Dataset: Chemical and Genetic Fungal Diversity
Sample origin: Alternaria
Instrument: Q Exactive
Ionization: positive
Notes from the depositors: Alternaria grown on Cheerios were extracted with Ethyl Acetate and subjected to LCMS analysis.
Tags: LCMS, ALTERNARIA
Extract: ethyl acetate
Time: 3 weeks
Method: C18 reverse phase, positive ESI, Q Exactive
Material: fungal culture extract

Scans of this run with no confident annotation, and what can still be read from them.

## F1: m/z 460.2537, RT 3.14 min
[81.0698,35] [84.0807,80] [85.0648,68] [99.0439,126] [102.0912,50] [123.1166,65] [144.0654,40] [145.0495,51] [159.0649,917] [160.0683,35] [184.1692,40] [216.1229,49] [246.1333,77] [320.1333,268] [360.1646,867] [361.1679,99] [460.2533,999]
Fragment formulas: 360.1646 C16H26NO8+, 320.1333 C13H22NO8+, 246.1333 C11H20NO5+, 159.0649 C7H11O4+, 99.0439 C5H7O2+, 84.0807 C5H10N+. Likely formula C22H37NO9 ([M+H]+, ion C22H38NO9+). Estimated probability 0.80.
Candidates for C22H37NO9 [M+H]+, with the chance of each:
COC(=O)CCC(=O)OCCOC(=O)CCC(=O)OCCN1C(C)(C)CC(O)CC1(C)C (in silico), p=18%
not listed, p=82%

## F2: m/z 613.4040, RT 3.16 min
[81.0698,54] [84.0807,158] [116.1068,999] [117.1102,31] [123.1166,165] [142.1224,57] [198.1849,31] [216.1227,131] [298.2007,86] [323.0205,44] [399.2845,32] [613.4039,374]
Likely formula C32H56N2O9 ([M+H]+, ion C32H57N2O9+). Estimated probability 0.78.

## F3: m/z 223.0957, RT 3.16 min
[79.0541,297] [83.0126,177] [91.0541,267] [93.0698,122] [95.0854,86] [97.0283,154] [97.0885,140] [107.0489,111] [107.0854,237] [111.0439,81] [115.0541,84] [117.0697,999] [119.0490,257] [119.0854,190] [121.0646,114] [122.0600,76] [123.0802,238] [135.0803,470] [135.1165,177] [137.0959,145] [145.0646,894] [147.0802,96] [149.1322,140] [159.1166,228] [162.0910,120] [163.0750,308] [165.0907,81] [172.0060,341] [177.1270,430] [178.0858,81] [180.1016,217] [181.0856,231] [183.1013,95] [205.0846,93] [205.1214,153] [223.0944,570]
Losses from the precursor: C2H2O to 181.0856, C2H4O2 to 163.0750, C3H2O3 to 137.0959, C5H8O4 to 91.0541. By mass alone: 135.0803 C9H11O+, 123.0802 C8H11O+, 117.0697 C9H9+, 91.0541 C7H7+, 79.0541 C6H7+. Often a marker: 91.0541 (benzyl or tropylium); isomers are possible. Ranked ion formulas (unconfirmed): C12H15O4+ (score 0.82, explains 81%).

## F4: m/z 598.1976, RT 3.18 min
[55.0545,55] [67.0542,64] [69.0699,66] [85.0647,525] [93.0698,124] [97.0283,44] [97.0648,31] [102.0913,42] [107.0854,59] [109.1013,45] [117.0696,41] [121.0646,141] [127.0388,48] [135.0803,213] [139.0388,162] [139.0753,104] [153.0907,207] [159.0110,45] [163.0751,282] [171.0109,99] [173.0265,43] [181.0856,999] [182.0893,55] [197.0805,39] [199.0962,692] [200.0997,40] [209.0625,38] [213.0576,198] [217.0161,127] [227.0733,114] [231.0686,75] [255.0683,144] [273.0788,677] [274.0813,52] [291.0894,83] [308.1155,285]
Likely formula C12H18O6S ([2M+NH4]+, ion C24H40NO12S2+). Another ion of the same compound would help confirm this. Estimated probability 0.76.

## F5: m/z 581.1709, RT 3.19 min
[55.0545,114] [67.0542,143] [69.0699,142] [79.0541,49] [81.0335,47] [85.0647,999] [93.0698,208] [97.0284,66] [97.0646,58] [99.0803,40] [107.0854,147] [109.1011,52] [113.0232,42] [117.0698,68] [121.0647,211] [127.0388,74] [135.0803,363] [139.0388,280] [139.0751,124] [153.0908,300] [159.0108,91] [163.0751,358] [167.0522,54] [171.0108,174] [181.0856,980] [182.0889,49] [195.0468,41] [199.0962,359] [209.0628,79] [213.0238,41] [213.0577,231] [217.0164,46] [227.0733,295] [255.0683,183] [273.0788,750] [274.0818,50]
Best ion formula, uncertain: C24H37O12S2+. Estimated probability 0.63.

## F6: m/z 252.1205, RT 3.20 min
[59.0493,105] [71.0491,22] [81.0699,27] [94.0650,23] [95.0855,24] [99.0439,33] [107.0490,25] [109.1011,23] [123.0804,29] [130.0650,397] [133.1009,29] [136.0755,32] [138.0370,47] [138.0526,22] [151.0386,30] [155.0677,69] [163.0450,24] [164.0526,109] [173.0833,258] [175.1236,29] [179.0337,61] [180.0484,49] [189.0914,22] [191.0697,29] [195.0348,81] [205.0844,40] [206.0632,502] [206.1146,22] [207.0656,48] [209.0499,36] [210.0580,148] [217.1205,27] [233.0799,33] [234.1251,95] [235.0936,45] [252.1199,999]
Best ion formula, uncertain: C11H19NNaO4+. A better scan would help confirm this.

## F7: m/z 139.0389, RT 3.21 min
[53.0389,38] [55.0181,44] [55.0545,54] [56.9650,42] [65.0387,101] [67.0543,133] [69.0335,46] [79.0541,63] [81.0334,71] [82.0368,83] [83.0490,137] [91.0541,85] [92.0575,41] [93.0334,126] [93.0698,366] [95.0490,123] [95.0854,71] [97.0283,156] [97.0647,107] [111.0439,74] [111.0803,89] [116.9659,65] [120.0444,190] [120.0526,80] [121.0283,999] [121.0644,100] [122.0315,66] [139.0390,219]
Losses from the precursor: H2O to 121.0283, C2H2O to 97.0283, CO2 to 95.0490, CH2O2 to 93.0334. Likely formula C7H6O3 ([M+H]+, ion C7H7O3+). Estimated probability 0.77.
Candidates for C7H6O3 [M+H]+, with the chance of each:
3-(furan-2-yl)prop-2-enoic acid, O=C(O)C=Cc1ccco1, p=13%
5-(2-oxopropylidene)furan-2-one, CC(=O)C=C1C=CC(=O)O1, p=5%
not listed, p=82%

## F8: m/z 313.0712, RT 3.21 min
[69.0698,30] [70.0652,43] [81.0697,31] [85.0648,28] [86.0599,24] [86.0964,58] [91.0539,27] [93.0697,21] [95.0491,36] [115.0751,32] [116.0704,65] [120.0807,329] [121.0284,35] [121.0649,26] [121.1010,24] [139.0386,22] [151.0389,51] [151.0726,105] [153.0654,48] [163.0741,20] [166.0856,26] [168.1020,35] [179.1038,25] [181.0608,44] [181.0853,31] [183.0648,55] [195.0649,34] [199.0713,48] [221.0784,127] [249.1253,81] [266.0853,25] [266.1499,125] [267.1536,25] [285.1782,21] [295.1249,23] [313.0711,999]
By mass alone: 153.0654 C7H9N2O2+, 120.0807 C8H10N+, 116.0704 C5H10NO2+, 86.0964 C5H12N+, 70.0652 C4H8N+. Often a marker: 120.0807 (phenylalanine immonium), 86.0964 (leucine or isoleucine immonium); isomers are possible.

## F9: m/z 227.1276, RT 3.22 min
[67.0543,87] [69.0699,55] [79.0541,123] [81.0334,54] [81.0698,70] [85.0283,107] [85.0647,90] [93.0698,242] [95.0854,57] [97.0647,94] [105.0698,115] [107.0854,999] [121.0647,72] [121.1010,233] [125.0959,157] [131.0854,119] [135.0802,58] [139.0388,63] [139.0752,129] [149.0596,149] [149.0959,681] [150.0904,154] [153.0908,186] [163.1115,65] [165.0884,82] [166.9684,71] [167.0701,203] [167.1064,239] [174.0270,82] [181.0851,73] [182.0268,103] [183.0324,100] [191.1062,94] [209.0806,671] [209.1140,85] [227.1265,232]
Losses from the precursor: C2H4O2 to 167.1064. Main product ions: 149.0959 C10H13O+, 107.0854 C8H11+. Likely formula C12H18O4 ([M+H]+, ion C12H19O4+). Estimated probability 0.77.

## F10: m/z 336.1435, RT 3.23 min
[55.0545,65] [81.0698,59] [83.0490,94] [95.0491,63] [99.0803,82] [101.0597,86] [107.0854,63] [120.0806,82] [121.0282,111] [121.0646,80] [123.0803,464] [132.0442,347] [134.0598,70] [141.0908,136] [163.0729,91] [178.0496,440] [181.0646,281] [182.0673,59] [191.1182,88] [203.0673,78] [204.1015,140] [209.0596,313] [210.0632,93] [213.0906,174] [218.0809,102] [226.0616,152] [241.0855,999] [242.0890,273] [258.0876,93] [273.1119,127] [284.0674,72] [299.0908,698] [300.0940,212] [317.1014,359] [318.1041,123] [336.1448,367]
Losses from the precursor: C5H8O4 to 204.1015. Likely formula C17H21NO6 ([M+H]+, ion C17H22NO6+). Estimated probability 0.78.

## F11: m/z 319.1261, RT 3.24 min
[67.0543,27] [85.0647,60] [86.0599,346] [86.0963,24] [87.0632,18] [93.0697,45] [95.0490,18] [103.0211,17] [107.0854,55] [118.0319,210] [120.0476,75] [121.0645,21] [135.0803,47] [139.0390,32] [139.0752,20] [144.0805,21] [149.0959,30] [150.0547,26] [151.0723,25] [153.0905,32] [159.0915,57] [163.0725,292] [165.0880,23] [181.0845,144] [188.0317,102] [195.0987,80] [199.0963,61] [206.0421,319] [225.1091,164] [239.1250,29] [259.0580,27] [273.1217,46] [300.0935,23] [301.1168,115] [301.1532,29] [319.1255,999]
Losses from the precursor: H2O to 301.1168, CH2O2 to 273.1217. Likely formula C14H20N2O5 ([M+Na]+, ion C14H20N2NaO5+). A better scan would help confirm this. Estimated probability 0.72.

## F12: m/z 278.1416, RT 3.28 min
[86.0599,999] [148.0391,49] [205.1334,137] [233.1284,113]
By mass alone: 86.0599 C4H8NO+. Ranked ion formulas (unconfirmed): C12H24NO4S+ (score 0.21, explains 72%).

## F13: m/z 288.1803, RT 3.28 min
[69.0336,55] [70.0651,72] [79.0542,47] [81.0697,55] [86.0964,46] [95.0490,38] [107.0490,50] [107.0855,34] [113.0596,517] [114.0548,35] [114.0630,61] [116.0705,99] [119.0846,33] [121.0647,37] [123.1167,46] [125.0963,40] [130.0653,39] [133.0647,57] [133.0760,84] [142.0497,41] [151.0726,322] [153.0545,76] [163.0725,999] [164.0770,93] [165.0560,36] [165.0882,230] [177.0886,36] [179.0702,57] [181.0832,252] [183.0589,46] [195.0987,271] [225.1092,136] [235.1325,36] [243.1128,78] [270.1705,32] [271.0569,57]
Ion formula C14H26NO5+; adduct and structure open. A better scan would help confirm this. Much of the strong signal is not assigned to this ion.

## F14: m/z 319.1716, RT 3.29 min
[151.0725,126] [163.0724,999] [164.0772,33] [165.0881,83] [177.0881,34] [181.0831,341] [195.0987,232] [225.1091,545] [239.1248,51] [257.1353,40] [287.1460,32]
Fragments: 225.1091 C8H13N6O2+, 163.0724 C6H7N6+. Tentatively COCN(CO)c1nc(NCO)nc(N(COC)COC)n1 or a related isomer (C11H22N6O5, [M+H]+). Estimated probability 0.52.
Candidates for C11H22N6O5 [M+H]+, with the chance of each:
COCN(CO)c1nc(NCO)nc(N(COC)COC)n1, p=30%
COCNc1nc(N(CO)COC)nc(N(CO)COC)n1, p=24%
not listed, p=46%

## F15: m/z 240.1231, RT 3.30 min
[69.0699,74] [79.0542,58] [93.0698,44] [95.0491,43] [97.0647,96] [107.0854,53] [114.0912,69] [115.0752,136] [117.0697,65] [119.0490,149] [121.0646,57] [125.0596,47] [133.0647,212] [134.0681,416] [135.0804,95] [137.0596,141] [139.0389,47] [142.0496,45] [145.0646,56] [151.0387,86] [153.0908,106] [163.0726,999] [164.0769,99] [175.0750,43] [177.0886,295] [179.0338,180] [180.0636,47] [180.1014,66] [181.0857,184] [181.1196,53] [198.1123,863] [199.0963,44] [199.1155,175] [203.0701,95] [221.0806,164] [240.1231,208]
Losses from the precursor: C2H2O to 198.1123. Ion formula C12H18NO4+; adduct and structure open. A better scan would help confirm this. Much of the strong signal is not assigned to this ion.

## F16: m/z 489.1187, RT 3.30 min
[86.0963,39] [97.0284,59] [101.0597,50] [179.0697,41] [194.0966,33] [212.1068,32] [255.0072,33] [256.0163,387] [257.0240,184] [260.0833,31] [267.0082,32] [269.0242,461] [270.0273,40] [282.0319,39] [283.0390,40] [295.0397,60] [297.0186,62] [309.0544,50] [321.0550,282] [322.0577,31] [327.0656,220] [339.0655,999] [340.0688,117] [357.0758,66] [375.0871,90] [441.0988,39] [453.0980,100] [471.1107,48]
Losses from the precursor: C6H10O5 to 327.0656. By mass alone: 101.0597 C5H9O2+, 97.0284 C5H5O2+.
